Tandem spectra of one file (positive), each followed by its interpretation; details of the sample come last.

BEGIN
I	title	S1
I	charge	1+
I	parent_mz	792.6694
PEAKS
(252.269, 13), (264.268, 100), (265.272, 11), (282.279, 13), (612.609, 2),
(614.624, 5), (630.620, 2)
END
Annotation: Peaks explained: 282.279 C18H36NO+, 264.268 C18H34N+, 252.269 C17H34N+. Likely the lipid HexCer 42:2;O2 (C48H91NO8, [M+H-H2O]+). Retention 1409 s.

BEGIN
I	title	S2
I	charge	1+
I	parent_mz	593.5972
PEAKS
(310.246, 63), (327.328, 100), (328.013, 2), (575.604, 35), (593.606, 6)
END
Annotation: Ion formula probably C38H77N2O2+. A better scan would help confirm this. Retention 1436 s.

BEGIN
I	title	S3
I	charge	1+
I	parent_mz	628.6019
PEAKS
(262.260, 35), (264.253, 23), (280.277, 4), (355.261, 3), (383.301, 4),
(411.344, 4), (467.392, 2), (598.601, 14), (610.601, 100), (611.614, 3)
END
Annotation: Composition C42H78NO2+; not identified further. A better scan would help confirm this. Some main peaks are unassigned, so the spectrum may be mixed. Retention 1423 s.

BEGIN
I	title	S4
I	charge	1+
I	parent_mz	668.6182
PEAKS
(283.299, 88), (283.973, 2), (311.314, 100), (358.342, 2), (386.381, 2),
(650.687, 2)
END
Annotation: Ion formula probably C41H82NO5+. Retention 1430 s.

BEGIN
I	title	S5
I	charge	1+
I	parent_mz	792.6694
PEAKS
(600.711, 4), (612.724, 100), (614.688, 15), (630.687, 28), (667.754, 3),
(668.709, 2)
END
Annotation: Composition C48H90NO7+; not identified further. A better scan would help confirm this. Some main peaks are unassigned, so the spectrum may be mixed. Retention 1410 s.

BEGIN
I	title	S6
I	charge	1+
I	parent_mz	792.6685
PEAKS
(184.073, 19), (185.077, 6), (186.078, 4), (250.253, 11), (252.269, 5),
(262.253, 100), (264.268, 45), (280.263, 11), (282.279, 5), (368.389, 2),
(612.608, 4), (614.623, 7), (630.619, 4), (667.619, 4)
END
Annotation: Peaks explained: 614.623 C42H80NO+, 280.263 C18H34NO+, 264.268 C18H34N+, 262.253 C18H32N+, 252.269 C17H34N+, 250.253 C17H32N+. A weak lead: HexCer 42:2;O2, C48H91NO8, [M+H-H2O]+. Retention 1422 s.

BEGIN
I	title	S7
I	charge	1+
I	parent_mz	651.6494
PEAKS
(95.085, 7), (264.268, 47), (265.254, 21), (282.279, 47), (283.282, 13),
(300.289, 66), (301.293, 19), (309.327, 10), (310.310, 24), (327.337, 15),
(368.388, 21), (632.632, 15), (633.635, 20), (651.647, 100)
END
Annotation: Reads as inorganic or metal-containing ion. A better scan would help confirm this. Retention 1439 s.

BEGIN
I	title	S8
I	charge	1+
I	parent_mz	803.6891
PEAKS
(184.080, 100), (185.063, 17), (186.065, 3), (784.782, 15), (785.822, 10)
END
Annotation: Ion formula probably C46H94N2O6P+. What was isolated is the M+2 isotope of that ion. Retention 1427 s.

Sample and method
Acquired on: LTQ Velos ETD
This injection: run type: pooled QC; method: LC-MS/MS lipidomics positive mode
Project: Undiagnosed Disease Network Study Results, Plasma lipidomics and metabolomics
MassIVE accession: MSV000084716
